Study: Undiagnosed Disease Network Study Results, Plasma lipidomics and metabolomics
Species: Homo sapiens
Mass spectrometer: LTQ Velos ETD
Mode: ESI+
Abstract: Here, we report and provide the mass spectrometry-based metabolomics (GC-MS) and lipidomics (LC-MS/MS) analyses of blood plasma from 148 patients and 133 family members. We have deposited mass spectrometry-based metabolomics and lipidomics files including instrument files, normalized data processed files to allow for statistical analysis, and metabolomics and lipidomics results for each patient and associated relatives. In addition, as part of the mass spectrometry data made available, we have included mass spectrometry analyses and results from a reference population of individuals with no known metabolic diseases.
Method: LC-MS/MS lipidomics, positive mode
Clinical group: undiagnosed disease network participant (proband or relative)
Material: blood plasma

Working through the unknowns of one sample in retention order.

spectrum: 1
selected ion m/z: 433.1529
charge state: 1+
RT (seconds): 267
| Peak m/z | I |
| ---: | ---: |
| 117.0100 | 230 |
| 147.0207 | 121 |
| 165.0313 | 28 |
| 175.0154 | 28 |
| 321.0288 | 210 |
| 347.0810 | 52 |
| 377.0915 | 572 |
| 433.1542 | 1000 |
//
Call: Precursor loses C4H8 to 377.0915. Fragments: 377.0915 C15H23O7P2+, 321.0288 C11H15O7P2+. Tentative composition C19H31O7P2+. Confidence 0.54.
Ranked candidates for C19H30O7P2 [M+H]+: CC(C)(C)c1ccc(OP2(=O)OCC3(COP(=O)(O)C3)CO2)c(C(C)(C)C)c1 (in silico) 16%; none of these 84%

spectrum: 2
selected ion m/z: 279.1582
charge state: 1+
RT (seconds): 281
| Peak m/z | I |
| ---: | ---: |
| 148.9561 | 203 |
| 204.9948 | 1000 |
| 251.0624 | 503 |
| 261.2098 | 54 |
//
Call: Tentative composition C16H23O4+. Some main peaks are unassigned, so the spectrum may be mixed.

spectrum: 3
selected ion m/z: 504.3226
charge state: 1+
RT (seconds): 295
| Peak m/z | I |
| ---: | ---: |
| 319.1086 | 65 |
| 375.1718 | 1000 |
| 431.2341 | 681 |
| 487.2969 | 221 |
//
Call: Precursor loses NH3 to 487.2969. Tentative composition C29H47NO4P+. Confidence 0.59.
Ranked candidates for C29H43O4P [M+NH4]+: CC(C)(C)c1cc2c(c(C(C)(C)C)c1)OP(=O)(O)Oc1c(cc(C(C)(C)C)cc1C(C)(C)C)C2 47%; none of these 53%

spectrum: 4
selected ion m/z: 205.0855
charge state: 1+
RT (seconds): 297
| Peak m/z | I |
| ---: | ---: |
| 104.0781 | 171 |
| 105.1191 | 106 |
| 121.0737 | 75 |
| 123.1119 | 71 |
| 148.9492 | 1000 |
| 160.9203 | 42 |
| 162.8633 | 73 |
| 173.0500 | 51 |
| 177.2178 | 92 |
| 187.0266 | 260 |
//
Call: The ion is C12H13O3+. This scan alone may not settle the call. Some main peaks are unassigned, so the spectrum may be mixed.

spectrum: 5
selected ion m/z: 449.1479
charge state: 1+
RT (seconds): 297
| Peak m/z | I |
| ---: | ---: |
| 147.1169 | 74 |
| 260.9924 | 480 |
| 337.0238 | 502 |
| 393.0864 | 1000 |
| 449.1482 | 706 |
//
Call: Precursor loses C4H8 to 393.0864. Low-mass fragments fit 147.1169 C11H15+. Formula candidates: C19H31O8P2+, score 0.33; C24H27NaO5P+, score 0.16.

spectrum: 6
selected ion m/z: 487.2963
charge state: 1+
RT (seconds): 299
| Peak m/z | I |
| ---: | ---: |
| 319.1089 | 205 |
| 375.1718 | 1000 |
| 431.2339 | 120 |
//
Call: Precursor loses C4H8 to 431.2339. Assigned ions: 431.2339 C25H36O4P+, 375.1718 C21H28O4P+, 319.1089 C17H20O4P+. Tentatively CC(C)(C)c1cc2c(c(C(C)(C)C)c1)OP(=O)(O)Oc1c(cc(C(C)(C)C)cc1C(C)(C)C)C2 (C29H43O4P, [M+H]+). Likely class: Organic phosphoric acids and derivatives. Confidence 0.54.
Ranked candidates for C29H43O4P [M+H]+: CC(C)(C)c1cc2c(c(C(C)(C)C)c1)OP(=O)(O)Oc1c(cc(C(C)(C)C)cc1C(C)(C)C)C2 54%; CC(C)(C)c1ccc2c(C(C)(C)C)c1Cc1c(C(C)(C)C)ccc(c1C(C)(C)C)OP(=O)(O)O2 4%; COP1(=O)Oc2c(cc(C(C)(C)C)cc2C(C)(C)C)-c2cc(C(C)(C)C)cc(C(C)(C)C)c2O1 4%; CC(C)(C)c1cc2c(c(C(C)(C)C)c1)Cc1c(cc(C(C)(C)C)cc1C(C)(C)C)OP(=O)(O)O2 4%; none of these 34%

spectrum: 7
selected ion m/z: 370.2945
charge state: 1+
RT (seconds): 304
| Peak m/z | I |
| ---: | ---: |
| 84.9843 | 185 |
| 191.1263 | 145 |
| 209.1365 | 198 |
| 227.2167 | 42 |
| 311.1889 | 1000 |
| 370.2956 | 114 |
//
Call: Tentative composition C21H40NO4+. This scan alone may not settle the call. Some main peaks are unassigned, so the spectrum may be mixed.

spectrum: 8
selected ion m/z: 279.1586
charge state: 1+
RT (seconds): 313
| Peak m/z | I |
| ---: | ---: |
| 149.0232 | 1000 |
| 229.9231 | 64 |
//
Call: C16H23O4+; most likely C16H22O4 as [M+H]+. No structure assigned. Likely class: Benzene and substituted derivatives. Confidence 0.92.
Ranked candidates for C16H22O4 [M+H]+: Dibutyl phthalate, CCCCOC(=O)c1ccccc1C(=O)OCCCC 30%; Diisobutyl phthalate, CC(C)COC(=O)c1ccccc1C(=O)OCC(C)C 8%; MEHP, CCCCC(CC)COC(=O)c1ccccc1C(=O)O 5%; Octyl hydrogen phthalate, CCCCCCCCOC(=O)c1ccccc1C(=O)O 5%; none of these 52%

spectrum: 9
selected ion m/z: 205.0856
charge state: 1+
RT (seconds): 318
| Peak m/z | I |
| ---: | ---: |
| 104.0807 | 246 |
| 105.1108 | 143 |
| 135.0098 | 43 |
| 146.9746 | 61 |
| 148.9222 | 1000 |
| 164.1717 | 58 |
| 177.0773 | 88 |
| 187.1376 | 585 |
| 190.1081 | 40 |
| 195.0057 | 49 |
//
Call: Tentative composition C12H13O3+. This scan alone may not settle the call. Some main peaks are unassigned, so the spectrum may be mixed.

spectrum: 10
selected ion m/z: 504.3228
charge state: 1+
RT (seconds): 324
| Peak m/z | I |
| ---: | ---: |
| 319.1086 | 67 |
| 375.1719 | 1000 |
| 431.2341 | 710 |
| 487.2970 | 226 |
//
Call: Precursor loses NH3 to 487.2970. Tentative composition C29H47NO4P+. Confidence 0.59.
Ranked candidates for C29H43O4P [M+NH4]+: CC(C)(C)c1cc2c(c(C(C)(C)C)c1)OP(=O)(O)Oc1c(cc(C(C)(C)C)cc1C(C)(C)C)C2 47%; none of these 53%

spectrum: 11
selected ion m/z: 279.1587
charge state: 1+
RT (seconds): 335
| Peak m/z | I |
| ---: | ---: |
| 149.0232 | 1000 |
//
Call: C16H23O4+; most likely C16H22O4 as [M+H]+. No structure assigned. Likely class: Benzene and substituted derivatives. Confidence 0.92.
Ranked candidates for C16H22O4 [M+H]+: Dibutyl phthalate, CCCCOC(=O)c1ccccc1C(=O)OCCCC 30%; Diisobutyl phthalate, CC(C)COC(=O)c1ccccc1C(=O)OCC(C)C 8%; MEHP, CCCCC(CC)COC(=O)c1ccccc1C(=O)O 5%; Octyl hydrogen phthalate, CCCCCCCCOC(=O)c1ccccc1C(=O)O 5%; none of these 52%

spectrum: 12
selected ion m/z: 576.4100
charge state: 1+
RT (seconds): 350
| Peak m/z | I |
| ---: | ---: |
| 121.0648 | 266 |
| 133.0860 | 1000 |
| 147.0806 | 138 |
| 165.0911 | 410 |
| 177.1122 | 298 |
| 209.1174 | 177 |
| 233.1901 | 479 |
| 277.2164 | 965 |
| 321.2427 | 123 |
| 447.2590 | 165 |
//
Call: Assigned ions: 277.2164 C18H29O2+, 233.1901 C16H25O+, 165.0911 C10H13O2+, 133.0860 C6H13O3+. Tentatively Anapoe-X-114, CC(C)(C)CC(C)(C)c1ccc(OCCOCCOCCOCCOCCOCCOCCOCCO)cc1 (C30H54O9, [M+NH4]+). Likely class: Benzene and substituted derivatives. Confidence 0.61.
Ranked candidates for C30H54O9 [M+NH4]+: Anapoe-X-114, CC(C)(C)CC(C)(C)c1ccc(OCCOCCOCCOCCOCCOCCOCCOCCO)cc1 61%; none of these 39%

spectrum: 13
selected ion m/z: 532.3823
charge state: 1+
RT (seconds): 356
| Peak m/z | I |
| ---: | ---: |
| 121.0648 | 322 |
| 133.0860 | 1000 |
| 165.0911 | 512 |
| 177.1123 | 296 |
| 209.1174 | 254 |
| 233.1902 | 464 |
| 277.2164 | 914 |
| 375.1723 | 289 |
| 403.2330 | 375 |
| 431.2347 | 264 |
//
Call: [M+NH4]+ of C28H50O8, probably CC(C)(C)CC(C)(C)c1ccc(OCCOCCOCCOCCOCCOCCOCCO)cc1. Likely class: Benzene and substituted derivatives. Confidence 0.73.
Ranked candidates for C28H50O8 [M+NH4]+: CC(C)(C)CC(C)(C)c1ccc(OCCOCCOCCOCCOCCOCCOCCO)cc1 73%; none of these 27%

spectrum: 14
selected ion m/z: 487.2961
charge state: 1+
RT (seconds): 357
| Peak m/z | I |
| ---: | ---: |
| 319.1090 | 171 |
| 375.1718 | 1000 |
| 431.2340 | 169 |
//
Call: Precursor loses C4H8 to 431.2340. Assigned ions: 431.2340 C25H36O4P+, 375.1718 C21H28O4P+, 319.1090 C17H20O4P+. Tentatively CC(C)(C)c1cc2c(c(C(C)(C)C)c1)OP(=O)(O)Oc1c(cc(C(C)(C)C)cc1C(C)(C)C)C2 (C29H43O4P, [M+H]+). Likely class: Organic phosphoric acids and derivatives. Confidence 0.53.
Ranked candidates for C29H43O4P [M+H]+: CC(C)(C)c1cc2c(c(C(C)(C)C)c1)OP(=O)(O)Oc1c(cc(C(C)(C)C)cc1C(C)(C)C)C2 53%; CC(C)(C)c1ccc2c(C(C)(C)C)c1Cc1c(C(C)(C)C)ccc(c1C(C)(C)C)OP(=O)(O)O2 4%; COP1(=O)Oc2c(cc(C(C)(C)C)cc2C(C)(C)C)-c2cc(C(C)(C)C)cc(C(C)(C)C)c2O1 4%; CC(C)(C)c1cc2c(c(C(C)(C)C)c1)Cc1c(cc(C(C)(C)C)cc1C(C)(C)C)OP(=O)(O)O2 4%; none of these 35%

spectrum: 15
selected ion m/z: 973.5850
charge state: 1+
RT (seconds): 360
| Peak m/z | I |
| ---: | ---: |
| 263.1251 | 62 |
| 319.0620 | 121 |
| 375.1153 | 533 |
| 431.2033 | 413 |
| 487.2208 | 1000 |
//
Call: Tentative composition C58H87O8P2+. This scan alone may not settle the call.

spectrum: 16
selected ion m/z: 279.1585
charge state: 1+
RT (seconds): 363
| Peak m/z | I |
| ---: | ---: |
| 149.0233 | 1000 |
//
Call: Tentatively Dibutyl phthalate, CCCCOC(=O)c1ccccc1C(=O)OCCCC or a related isomer (C16H22O4, [M+H]+). Likely class: Benzene and substituted derivatives. Confidence 0.52.
Ranked candidates for C16H22O4 [M+H]+: Dibutyl phthalate, CCCCOC(=O)c1ccccc1C(=O)OCCCC 52%; Diisobutyl phthalate, CC(C)COC(=O)c1ccccc1C(=O)OCC(C)C 7%; MEHP, CCCCC(CC)COC(=O)c1ccccc1C(=O)O 5%; none of these 36%

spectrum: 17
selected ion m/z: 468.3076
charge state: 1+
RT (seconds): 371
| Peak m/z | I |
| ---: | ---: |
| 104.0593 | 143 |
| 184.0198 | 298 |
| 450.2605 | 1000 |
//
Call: The ion is C22H47NO7P+. This scan alone may not settle the call. Some main peaks are unassigned, so the spectrum may be mixed.

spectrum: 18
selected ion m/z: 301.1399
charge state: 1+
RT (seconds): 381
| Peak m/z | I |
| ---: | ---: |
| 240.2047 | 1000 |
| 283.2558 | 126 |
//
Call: The ion is C16H22NaO4+. Another ion of the same compound would help confirm this.

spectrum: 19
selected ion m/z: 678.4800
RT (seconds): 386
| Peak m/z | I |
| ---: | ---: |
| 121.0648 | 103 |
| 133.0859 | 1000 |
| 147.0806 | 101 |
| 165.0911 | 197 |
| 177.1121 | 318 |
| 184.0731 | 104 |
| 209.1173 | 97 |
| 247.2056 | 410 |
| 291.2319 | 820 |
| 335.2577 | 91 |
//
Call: Peaks explained: 291.2319 C19H31O2+, 247.2056 C17H27O+, 133.0859 C6H13O3+. Tentatively CCCCCCCCCc1ccc(OCCOCCOCCOCCOCCOCCOCCOCCOCCOCCO)cc1 or a related isomer (C35H64O11, [M+NH4]+). Likely class: Phenol ethers. Confidence 0.53.
Ranked candidates for C35H64O11 [M+NH4]+: CCCCCCCCCc1ccc(OCCOCCOCCOCCOCCOCCOCCOCCOCCOCCO)cc1 34%; CC(C)CC(C)CC(C)c1ccc(OCCOCCOCCOCCOCCOCCOCCOCCOCCOCCO)cc1 6%; CCC(C)CCC(CC)c1ccc(OCCOCCOCCOCCOCCOCCOCCOCCOCCOCCO)cc1 6%; CCCCCCC(C)(C)c1ccc(OCCOCCOCCOCCOCCOCCOCCOCCOCCOCCO)cc1 4%; CC(C)CCCCCCc1ccc(OCCOCCOCCOCCOCCOCCOCCOCCOCCOCCO)cc1 3%; none of these 47%

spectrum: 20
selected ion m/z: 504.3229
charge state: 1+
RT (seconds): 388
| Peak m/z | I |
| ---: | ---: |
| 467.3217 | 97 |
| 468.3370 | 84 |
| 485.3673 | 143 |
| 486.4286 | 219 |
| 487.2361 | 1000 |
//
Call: Tentative composition C29H47NO4P+. This scan alone may not settle the call. Some main peaks are unassigned, so the spectrum may be mixed.

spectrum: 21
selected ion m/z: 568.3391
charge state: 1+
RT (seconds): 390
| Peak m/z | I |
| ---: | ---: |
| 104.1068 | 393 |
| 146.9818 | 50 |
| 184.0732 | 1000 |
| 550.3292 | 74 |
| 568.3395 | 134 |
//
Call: Main product ions: 550.3292 C30H49NO6P+, 184.0732 C5H15NO4P+, 104.1068 C5H14NO+. Likely the lipid LPC 22:6 (C30H50NO7P, [M+H]+). Confidence 0.83.

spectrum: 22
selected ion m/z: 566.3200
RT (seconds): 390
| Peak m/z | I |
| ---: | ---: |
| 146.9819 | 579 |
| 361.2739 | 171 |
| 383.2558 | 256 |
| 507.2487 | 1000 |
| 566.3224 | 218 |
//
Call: Precursor loses C3H9N to 507.2487. Main product ions: 507.2487 C25H41NaO7P+, 361.2739 C23H37O3+, 146.9819 C2H5NaO4P+. Likely the lipid LPC 20:4 (C28H50NO7P, [M+Na]+). Confidence 0.89.

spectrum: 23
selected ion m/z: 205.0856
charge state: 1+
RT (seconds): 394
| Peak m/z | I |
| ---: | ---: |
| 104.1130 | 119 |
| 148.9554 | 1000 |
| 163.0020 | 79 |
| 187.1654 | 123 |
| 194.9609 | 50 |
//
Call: Tentative composition C12H13O3+. This scan alone may not settle the call. Some main peaks are unassigned, so the spectrum may be mixed.

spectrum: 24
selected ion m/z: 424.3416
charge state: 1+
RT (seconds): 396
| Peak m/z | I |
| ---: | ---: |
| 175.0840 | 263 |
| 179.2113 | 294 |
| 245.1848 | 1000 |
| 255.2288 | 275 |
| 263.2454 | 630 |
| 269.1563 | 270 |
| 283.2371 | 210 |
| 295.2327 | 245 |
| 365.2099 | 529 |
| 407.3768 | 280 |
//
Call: Tentative composition C25H46NO4+. This scan alone may not settle the call. Some main peaks are unassigned, so the spectrum may be mixed.

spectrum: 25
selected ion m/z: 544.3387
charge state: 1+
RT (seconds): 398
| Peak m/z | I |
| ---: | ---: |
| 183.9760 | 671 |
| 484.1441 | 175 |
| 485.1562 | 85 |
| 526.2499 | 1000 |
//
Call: Tentative composition C28H51NO7P+. Some main peaks are unassigned, so the spectrum may be mixed.

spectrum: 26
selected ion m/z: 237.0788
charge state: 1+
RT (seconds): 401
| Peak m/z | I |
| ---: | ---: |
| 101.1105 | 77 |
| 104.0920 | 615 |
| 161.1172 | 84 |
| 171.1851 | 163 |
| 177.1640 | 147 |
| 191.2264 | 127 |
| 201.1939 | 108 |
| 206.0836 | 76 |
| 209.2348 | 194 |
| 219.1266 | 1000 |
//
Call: Low-mass fragments fit 161.1172 C8H17O3+.

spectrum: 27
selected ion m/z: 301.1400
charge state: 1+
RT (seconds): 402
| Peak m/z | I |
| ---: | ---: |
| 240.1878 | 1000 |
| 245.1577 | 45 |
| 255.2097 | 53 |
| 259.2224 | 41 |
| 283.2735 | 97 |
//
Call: The ion is C16H22NaO4+. Another ion of the same compound would help confirm this. Some main peaks are unassigned, so the spectrum may be mixed.

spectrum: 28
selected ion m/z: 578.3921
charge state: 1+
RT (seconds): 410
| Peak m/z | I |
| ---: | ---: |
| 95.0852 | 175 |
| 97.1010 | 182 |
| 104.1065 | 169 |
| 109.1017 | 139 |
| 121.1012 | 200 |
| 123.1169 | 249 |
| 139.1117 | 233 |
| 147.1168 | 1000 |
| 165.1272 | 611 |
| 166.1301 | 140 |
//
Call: Low-mass fragments fit 165.1272 C11H17O+, 147.1168 C11H15+, 139.1117 C9H15O+, 123.1169 C9H15+, 121.1012 C9H13+, 104.1065 C5H14NO+, 97.1010 C7H13+, 95.0852 C7H11+. Often a marker: 104.1065 (choline); isomers are possible.

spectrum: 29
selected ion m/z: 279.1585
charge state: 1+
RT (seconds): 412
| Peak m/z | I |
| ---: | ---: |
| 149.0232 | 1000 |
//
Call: Tentatively Dibutyl phthalate, CCCCOC(=O)c1ccccc1C(=O)OCCCC or a related isomer (C16H22O4, [M+H]+). Likely class: Benzene and substituted derivatives. Confidence 0.52.
Ranked candidates for C16H22O4 [M+H]+: Dibutyl phthalate, CCCCOC(=O)c1ccccc1C(=O)OCCCC 52%; Diisobutyl phthalate, CC(C)COC(=O)c1ccccc1C(=O)OCC(C)C 7%; MEHP, CCCCC(CC)COC(=O)c1ccccc1C(=O)O 5%; none of these 36%

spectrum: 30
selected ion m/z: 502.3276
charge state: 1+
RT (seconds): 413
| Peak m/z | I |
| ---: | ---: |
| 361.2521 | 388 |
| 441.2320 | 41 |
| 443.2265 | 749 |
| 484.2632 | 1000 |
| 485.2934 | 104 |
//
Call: Tentative composition C26H49NO6P+. This scan alone may not settle the call. Some main peaks are unassigned, so the spectrum may be mixed.
